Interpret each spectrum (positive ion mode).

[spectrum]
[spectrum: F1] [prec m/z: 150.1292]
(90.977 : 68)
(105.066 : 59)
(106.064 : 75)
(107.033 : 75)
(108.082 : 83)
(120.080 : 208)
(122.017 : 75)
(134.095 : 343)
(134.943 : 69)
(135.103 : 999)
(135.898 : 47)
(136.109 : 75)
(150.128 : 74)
Best ion formula, uncertain: C10H16N+. This scan alone may not settle the call. Confidence 0.68. Retention time: 2.7 min.
Peak assignments: 106.064 C7H8N+ (loss of C3H8) | 120.080 C8H10N+ (loss of C2H6) | 134.095 C9H12N+ (loss of CH4) | 150.128 precursor

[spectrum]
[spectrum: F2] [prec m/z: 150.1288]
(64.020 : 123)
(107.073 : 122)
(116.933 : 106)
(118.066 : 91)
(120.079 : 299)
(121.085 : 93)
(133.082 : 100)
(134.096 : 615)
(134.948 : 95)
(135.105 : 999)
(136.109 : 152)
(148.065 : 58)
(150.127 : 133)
Ion formula C10H16N+; adduct and structure open. This scan alone may not settle the call. Confidence 0.94. Retention time: 3.3 min.
Peak assignments: 120.079 C8H10N+ (loss of C2H6) | 134.096 C9H12N+ (loss of CH4) | 150.127 precursor

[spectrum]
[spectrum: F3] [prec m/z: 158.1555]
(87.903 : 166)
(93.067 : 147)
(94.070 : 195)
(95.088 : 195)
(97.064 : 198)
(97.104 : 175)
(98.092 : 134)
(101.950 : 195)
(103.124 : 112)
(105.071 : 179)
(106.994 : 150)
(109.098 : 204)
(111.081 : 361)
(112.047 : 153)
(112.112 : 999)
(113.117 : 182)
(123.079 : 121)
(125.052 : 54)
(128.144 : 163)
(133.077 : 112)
Best ion formula, uncertain: C9H20NO+. This scan alone may not settle the call. Some main peaks are unassigned, so the spectrum may be mixed. Retention time: 4.3 min.

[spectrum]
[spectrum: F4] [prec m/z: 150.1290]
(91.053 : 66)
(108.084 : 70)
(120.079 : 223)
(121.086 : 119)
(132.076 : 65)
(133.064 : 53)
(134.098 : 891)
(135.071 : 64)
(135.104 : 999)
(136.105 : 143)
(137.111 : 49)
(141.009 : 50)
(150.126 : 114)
Best ion formula, uncertain: C10H16N+. This scan alone may not settle the call. Confidence 0.76. Retention time: 4.4 min.
Peak assignments: 91.053 C7H7+ (loss of C3H9N) | 120.079 C8H10N+ (loss of C2H6) | 134.098 C9H12N+ (loss of CH4) | 150.126 precursor

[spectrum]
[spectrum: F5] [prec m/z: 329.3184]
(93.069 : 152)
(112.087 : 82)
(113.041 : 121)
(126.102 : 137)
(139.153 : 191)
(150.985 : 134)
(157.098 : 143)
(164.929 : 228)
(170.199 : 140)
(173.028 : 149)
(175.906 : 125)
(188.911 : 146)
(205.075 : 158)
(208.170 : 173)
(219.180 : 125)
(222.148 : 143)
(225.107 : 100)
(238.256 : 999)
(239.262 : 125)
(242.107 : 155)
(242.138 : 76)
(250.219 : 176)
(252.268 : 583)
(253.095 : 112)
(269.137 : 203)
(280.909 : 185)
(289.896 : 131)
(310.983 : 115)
Best ion formula, uncertain: C19H41N2O2+. This scan alone may not settle the call. Some main peaks are unassigned, so the spectrum may be mixed. Retention time: 4.5 min.

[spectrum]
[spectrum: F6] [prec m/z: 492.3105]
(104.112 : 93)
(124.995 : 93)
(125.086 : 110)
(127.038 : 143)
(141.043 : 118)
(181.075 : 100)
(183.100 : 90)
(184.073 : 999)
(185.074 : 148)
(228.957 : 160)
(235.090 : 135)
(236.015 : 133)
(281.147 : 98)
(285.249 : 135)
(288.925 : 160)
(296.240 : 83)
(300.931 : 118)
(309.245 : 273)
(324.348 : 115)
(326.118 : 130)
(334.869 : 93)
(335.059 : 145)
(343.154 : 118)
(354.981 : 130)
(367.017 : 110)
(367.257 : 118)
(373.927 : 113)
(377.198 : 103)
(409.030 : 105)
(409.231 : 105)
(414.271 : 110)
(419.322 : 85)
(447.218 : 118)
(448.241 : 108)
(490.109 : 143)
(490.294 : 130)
Tentatively the lipid LPC 16:2 (C24H46NO7P, [M+H]+). Retention time: 5.6 min.

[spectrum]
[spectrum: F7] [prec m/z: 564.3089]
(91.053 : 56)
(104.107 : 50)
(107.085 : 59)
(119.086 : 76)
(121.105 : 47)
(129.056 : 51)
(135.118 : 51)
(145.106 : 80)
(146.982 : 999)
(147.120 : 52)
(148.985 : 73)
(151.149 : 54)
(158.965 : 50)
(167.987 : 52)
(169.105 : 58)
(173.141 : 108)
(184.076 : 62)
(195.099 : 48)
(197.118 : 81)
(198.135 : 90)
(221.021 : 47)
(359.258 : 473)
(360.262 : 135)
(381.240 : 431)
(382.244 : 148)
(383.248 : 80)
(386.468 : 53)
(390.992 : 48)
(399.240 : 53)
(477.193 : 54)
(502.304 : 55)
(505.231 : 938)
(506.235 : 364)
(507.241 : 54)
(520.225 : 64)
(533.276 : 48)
Probably LPC 20:5, C28H48NO7P, as [M+Na]+. Confidence 0.80. Retention time: 5.8 min.
Peak assignments: 104.107 C5H14NO+ | 107.085 C8H11+ | 119.086 C9H11+ | 129.056 C6H9O3+ | 135.118 C10H15+ | 151.149 C11H19+ | 184.076 C12H10NO+ | 197.118 C11H17O3+ | 502.304 C27H46NNaO4P+ (loss of CH2O3) | 505.231 C25H39NaO7P+ (loss of C3H9N)

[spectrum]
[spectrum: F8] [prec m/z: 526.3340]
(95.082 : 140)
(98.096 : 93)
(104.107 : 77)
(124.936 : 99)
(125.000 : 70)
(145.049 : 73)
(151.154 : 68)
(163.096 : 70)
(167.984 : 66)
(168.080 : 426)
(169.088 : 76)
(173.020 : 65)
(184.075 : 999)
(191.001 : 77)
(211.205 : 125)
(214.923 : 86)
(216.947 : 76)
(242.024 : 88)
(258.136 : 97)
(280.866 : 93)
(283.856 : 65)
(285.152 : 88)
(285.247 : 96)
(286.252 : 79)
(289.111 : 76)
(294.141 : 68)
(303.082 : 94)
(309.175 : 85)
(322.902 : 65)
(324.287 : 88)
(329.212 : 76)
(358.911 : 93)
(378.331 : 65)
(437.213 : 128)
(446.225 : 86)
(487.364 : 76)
Best ion formula, uncertain: C28H49NO6P+. This scan alone may not settle the call. Confidence 0.68. Retention time: 5.8 min.
Peak assignments: 98.096 C6H12N+ | 104.107 C5H14NO+ | 125.000 C2H6O4P+ | 173.020 C3H10O6P+ | 184.075 C12H10NO+ | 211.205 C14H27O+ | 286.252 C20H32N+ | 324.287 C20H38NO2+ | 329.212 C21H29O3+

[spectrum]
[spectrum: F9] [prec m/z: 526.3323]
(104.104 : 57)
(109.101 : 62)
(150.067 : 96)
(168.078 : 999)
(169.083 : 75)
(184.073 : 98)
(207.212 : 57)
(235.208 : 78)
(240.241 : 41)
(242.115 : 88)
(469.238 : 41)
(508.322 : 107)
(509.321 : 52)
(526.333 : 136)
Best ion formula, uncertain: C28H49NO6P+. Confidence 0.78. Retention time: 5.8 min.
Peak assignments: 109.101 C8H13+ | 168.078 C5H15NO3P+ | 207.212 C15H27+ | 235.208 C16H27O+ | 508.322 C28H47NO5P+ (loss of H2O) | 526.333 precursor

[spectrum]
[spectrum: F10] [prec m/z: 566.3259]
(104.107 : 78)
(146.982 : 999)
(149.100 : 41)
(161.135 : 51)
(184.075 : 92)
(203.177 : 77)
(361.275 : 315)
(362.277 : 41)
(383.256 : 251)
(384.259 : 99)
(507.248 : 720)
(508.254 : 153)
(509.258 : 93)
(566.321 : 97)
C28H50NNaO7P+; most likely C28H50NO7P as [M+Na]+. No structure assigned. Likely class: Glycerophospholipids. Confidence 0.90. Retention time: 6.0 min.
Peak assignments: 104.107 C5H14NO+ | 361.275 C23H37O3+ | 507.248 C25H41NaO7P+ (loss of C3H9N) | 509.258 C25H43NaO7P+ (loss of C3H7N) | 566.321 precursor

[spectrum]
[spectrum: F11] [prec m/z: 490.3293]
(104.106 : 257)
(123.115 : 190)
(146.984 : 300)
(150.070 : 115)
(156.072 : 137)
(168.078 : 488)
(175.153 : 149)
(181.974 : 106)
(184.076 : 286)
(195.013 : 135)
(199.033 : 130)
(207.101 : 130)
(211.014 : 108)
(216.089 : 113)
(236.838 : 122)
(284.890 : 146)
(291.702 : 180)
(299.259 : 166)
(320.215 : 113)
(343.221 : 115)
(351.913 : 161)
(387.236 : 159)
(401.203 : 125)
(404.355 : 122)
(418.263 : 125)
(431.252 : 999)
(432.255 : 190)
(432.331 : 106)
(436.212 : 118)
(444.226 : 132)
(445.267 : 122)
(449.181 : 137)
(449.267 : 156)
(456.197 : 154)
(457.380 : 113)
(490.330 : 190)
Best ion formula, uncertain: C23H50NNaO6P+. This scan alone may not settle the call. Retention time: 6.1 min.

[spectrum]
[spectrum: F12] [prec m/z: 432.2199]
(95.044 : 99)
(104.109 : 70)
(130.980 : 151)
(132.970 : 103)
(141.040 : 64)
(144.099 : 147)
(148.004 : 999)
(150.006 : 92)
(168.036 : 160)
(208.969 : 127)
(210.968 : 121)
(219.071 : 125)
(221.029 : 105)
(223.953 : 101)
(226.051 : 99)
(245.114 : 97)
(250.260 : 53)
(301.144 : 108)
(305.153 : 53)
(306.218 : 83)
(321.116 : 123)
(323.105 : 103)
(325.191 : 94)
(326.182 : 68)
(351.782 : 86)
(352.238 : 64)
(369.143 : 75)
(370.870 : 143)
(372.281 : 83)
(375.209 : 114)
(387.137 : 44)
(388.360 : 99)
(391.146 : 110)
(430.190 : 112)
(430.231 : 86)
Probably FA 20:5 amide of taurine, C22H35NO4S, as [M+Na]+. Another ion of the same compound would help confirm this. Confidence 0.74. Retention time: 6.1 min.
Peak assignments: 130.980 C4H3O3S+

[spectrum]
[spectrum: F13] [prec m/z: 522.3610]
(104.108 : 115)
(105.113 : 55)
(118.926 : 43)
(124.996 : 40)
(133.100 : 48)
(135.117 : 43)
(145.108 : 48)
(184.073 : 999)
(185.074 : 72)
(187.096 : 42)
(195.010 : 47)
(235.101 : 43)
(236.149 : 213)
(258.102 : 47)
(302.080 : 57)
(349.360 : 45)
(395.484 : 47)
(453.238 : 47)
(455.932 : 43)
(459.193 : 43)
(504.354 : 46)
Best ion formula, uncertain: C26H53NO7P+. This scan alone may not settle the call. Confidence 0.86. Retention time: 6.3 min.
Peak assignments: 104.108 C5H14NO+ | 133.100 C10H13+ | 135.117 C10H15+ | 187.096 C9H15O4+

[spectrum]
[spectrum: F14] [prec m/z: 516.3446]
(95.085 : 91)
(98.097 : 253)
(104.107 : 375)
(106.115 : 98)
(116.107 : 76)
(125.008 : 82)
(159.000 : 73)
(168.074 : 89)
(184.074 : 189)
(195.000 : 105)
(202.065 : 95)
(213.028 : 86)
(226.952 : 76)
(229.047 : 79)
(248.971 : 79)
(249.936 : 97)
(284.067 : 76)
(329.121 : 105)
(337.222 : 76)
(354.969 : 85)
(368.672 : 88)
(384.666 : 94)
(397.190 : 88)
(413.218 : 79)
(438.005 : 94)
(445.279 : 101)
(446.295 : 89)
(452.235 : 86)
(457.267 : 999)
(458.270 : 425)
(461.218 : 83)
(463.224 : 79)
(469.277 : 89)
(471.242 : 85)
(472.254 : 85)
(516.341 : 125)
Tentatively the lipid LPC O-17:1 (C25H52NO6P, [M+Na]+). This scan alone may not settle the call. Confidence 0.68. Retention time: 6.3 min.
Peak assignments: 98.097 C6H12N+ | 104.107 C5H14NO+ | 116.107 C6H14NO+ | 446.295 C21H46NNaO5P+ (loss of C4H6O) | 457.267 C22H43NaO6P+ (loss of C3H9N) | 516.341 precursor

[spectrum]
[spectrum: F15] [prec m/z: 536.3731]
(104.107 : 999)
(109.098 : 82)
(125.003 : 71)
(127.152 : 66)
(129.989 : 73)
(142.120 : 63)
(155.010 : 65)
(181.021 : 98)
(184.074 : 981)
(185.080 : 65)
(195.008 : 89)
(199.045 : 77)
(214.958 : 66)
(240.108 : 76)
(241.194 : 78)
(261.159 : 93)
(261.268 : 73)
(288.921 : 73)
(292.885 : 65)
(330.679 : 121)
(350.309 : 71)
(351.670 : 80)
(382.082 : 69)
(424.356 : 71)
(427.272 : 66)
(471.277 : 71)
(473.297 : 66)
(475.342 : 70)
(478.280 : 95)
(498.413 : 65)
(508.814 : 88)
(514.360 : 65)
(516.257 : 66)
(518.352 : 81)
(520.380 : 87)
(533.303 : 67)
Probably LPC 19:1, C27H54NO7P, as [M+H]+. Confidence 0.74. Retention time: 6.7 min.
Peak assignments: 104.107 C5H14NO+ | 155.010 C3H8O5P+ | 241.194 C18H25+ | 261.159 C13H26O3P+ | 424.356 C22H51NO4P+ | 473.297 C25H46O6P+ (loss of C2H9NO)

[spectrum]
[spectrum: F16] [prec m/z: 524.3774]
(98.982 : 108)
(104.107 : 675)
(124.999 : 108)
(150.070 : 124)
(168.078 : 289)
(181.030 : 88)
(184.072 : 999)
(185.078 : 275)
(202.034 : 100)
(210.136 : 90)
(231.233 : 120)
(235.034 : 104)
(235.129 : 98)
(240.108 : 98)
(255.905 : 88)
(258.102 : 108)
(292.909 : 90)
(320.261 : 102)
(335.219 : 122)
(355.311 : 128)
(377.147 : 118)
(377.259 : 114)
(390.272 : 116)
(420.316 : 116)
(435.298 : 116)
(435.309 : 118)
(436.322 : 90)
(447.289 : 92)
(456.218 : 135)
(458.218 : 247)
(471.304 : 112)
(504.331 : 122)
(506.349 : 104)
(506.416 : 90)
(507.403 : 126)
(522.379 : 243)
Best ion formula, uncertain: C26H55NO7P+. This scan alone may not settle the call. Confidence 0.87. Retention time: 6.7 min.
Peak assignments: 104.107 C5H14NO+ | 124.999 C2H6O4P+ | 168.078 C5H15NO3P+ | 184.072 C5H15NO4P+ | 231.233 C14H31O2+ | 235.034 C8H12O6P+ | 390.272 C20H41NO4P+ | 435.298 C26H44O3P+ (loss of H11NO4) | 447.289 C23H44O6P+ (loss of C3H11NO)

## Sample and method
Study organism: Scleractinia
Instrument: maXis
Preparation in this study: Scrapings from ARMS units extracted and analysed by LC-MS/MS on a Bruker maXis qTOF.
Method: maXis qTOF LC-MS
Setting: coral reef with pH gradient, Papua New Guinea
Material: ARMS unit scrapings
Project: Papua New Guinea pH gradient ARMS
Repository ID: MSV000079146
